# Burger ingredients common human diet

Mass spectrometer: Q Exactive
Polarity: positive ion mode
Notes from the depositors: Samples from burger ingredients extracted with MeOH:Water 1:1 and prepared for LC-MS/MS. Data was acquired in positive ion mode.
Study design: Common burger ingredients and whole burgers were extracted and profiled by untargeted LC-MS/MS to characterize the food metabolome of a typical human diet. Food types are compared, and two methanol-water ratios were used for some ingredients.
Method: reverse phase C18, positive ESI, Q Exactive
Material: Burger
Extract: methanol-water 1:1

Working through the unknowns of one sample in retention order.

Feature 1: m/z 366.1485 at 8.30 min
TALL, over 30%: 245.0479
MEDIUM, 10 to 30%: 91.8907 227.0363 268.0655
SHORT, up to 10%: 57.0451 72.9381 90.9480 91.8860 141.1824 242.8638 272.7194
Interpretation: Low-mass fragments fit 57.0451 C2H5N2+. Ranked ion formulas (unconfirmed): C25H20NO2+ (36% of fragment height).

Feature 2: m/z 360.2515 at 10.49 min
TALL, over 30%: 360.2515 [C20H35NNaO3+ (precursor)]
MEDIUM, 10 to 30%: 279.2324 [C18H31O2+] 297.2426 [C18H33O3+]
SHORT, up to 10%: 69.0703 [C5H9+] 71.0859 [C5H11+] 74.0965 [C4H12N+] 81.0701 [C6H9+] 95.0855 [C7H11+] 99.0805 [C6H11O+] 109.1012 [C8H13+] 121.1013 [C9H13+] 123.1171 [C9H15+] 139.1118 [C9H15O+] 147.1170 [C11H15+] 175.0301 261.2223 [C18H29O+] 281.1389 332.7256
Interpretation: Likely the lipid NAE 18:3;O (C20H35NO3, [M+Na]+). Another ion of the same compound would help confirm this. (p = 0.76)

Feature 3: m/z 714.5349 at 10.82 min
TALL, over 30%: 57.0341 [C3H5O+] 59.0497 [C3H7O+] 157.1225 [C9H17O2+]
MEDIUM, 10 to 30%: 99.0807 [C6H11O+] 115.0756 [C6H11O2+]
SHORT, up to 10%: 81.0701 [C6H9+] 89.0599 [C4H9O2+] 215.1653 [C12H23O3+] 332.0144 527.1265 543.3622 625.9662 636.6806
Interpretation: Ion formula probably C36H76NO12+. (p = 0.57).
Candidates for C36H72O12 [M+NH4]+, with the chance of each: C=CCOCC(C)OCC(C)OCC(C)OCC(C)OCC(C)OCC(C)OCC(C)OCC(C)OCC(C)OCC(C)OCC(C)O (in silico) 14%; other 86%

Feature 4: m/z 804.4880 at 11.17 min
TALL, over 30%: 89.0599 105.0700 [C8H9+] 133.0861
MEDIUM, 10 to 30%: 87.0440 [C4H7O2+] 225.1278 [C16H17O+]
SHORT, up to 10%: 91.8902 117.0913 121.0650 [C8H9O+] 131.0704 [C6H11O3+] 131.0857 [C10H11+] 147.0805 [C10H11O+] 149.0976 177.1121 218.0162 230.8675 269.1537 313.1825 373.2178 [C26H29O2+]
Interpretation: Likely formula C44H66O12 ([M+NH4]+, ion C44H70NO12+). (p = 0.71)

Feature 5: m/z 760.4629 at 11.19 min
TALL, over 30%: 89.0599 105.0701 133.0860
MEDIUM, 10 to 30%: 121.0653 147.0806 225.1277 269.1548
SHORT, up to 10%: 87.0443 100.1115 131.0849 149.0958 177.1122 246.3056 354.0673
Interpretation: Low-mass fragments fit 133.0860 C6H13O3+, 121.0653 C8H9O+, 105.0701 C8H9+, 89.0599 C4H9O2+, 87.0443 C4H7O2+. Possible markers: 133.0860 (polyethylene glycol unit), 89.0599 (polyethylene glycol unit).

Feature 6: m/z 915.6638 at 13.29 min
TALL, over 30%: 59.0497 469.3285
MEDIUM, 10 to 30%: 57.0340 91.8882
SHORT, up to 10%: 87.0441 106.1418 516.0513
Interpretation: Low-mass fragments fit 87.0441 C4H7O2+, 59.0497 C3H7O+, 57.0340 C3H5O+.
